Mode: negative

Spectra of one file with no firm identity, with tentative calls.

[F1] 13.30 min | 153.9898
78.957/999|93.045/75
Best ion formula, uncertain: C2H5NO5P-. Much of the strong signal is not assigned to this ion.

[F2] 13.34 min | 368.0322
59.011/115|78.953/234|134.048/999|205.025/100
[M+Na-2H]- of C10H14N5O7P, probably adenosine 5'-monophosphate, Nc1ncnc2c1ncn2C1OC(COP(=O)(O)O)C(O)C1O. Another ion of the same compound would help confirm this. Estimated probability 0.71.

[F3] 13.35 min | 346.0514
78.958/999 O3P- metaphosphate|96.967/225|134.042/181|192.991/36
[M-H]- of C10H14N5O7P, probably adenosine 5'-monophosphate, Nc1ncnc2c1ncn2C1OC(COP(=O)(O)O)C(O)C1O. Class: Purine nucleotides. Estimated probability 0.86.
Chance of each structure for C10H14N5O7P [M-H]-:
0.86 adenosine 5'-monophosphate, Nc1ncnc2c1ncn2C1OC(COP(=O)(O)O)C(O)C1O
0.14 something else

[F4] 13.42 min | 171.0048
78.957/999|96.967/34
Likely formula C3H9O6P ([M-H]-, ion C3H8O6P-). Much of the strong signal is not assigned to this ion.

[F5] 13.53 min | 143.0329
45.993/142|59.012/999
Best ion formula, uncertain: C6H7O4-. Possibly formed in the source. Much of the strong signal is not assigned to this ion.

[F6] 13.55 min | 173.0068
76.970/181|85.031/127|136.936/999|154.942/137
Likely inorganic or metal-containing ion. Estimated probability 0.80.

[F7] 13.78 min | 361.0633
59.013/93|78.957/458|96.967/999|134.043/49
Likely inorganic or metal-containing ion. Estimated probability 0.80.

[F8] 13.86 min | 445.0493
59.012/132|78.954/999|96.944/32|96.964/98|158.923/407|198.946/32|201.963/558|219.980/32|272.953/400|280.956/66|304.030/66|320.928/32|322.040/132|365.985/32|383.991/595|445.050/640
[M-H]- of C11H20N4O11P2, probably Cdp-ethanolamine, NCCOP(=O)(O)OP(=O)(O)OCC1OC(n2ccc(N)nc2=O)C(O)C1O.

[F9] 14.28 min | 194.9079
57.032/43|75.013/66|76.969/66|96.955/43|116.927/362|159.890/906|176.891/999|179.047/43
Likely inorganic or metal-containing ion. Estimated probability 0.80.

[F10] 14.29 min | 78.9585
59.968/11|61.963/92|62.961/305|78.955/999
Likely inorganic or metal-containing ion. Estimated probability 0.80.

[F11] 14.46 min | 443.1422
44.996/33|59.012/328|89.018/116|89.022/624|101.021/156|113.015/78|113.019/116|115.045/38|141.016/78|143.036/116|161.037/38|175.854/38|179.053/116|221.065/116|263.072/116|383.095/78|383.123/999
Best ion formula, uncertain: C16H27O14-. Much of the strong signal is not assigned to this ion.

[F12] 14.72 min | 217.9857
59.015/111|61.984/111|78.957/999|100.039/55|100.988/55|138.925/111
Best ion formula, uncertain: C6H5NO6P-. Much of the strong signal is not assigned to this ion.

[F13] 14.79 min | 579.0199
59.011/145|102.054/40|111.017/48|150.972/40|158.918/97|195.088/40 C7H15O6-|223.022/48|225.006/97|254.991/193|272.950/48|297.033/48|319.896/40|323.023/419|352.946/40|360.996/40|379.889/48 CH4NO18P2-|384.973/97|400.860/48|402.998/999 C9H13N2O12P2-|410.815/48|421.842/48|437.848/48|462.799/97|481.039/48|500.878/97|524.817/97|542.758/48|579.021/338
Tentatively Uridine 5'-diphosphoglucuronic acid, O=C(O)C1OC(OP(=O)(O)OP(=O)(O)OCC2OC(n3ccc(=O)[nH]c3=O)C(O)C2O)C(O)C(O)C1O or a related isomer (C15H22N2O18P2, [M-H]-). Estimated probability 0.56.
Chance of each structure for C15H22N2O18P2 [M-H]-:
0.56 Uridine 5'-diphosphoglucuronic acid, O=C(O)C1OC(OP(=O)(O)OP(=O)(O)OCC2OC(n3ccc(=O)[nH]c3=O)C(O)C2O)C(O)C(O)C1O
0.05 O=C(O)C1OC(O)C(OP(=O)(O)OP(=O)(O)OCC2OC(n3ccc(=O)[nH]c3=O)C(O)C2O)C(O)C1O
0.39 something else

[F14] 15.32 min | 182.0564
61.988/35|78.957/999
Best ion formula, uncertain: C5H13NO4P-. Another ion of the same compound would help confirm this. Much of the strong signal is not assigned to this ion.

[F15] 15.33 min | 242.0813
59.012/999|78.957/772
The ion is C7H17NO6P-. Much of the strong signal is not assigned to this ion.

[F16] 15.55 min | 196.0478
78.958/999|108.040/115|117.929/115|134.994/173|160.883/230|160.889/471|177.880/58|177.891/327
[M-H]- of C4H12N3O4P; best candidate, uncertain: Creatinol phosphate, CN(CCOP(=O)(O)O)C(=N)N. Much of the strong signal is not assigned to this ion.

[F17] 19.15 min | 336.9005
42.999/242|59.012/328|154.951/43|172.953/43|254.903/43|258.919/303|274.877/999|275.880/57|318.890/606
Likely inorganic or metal-containing ion. Estimated probability 0.80.
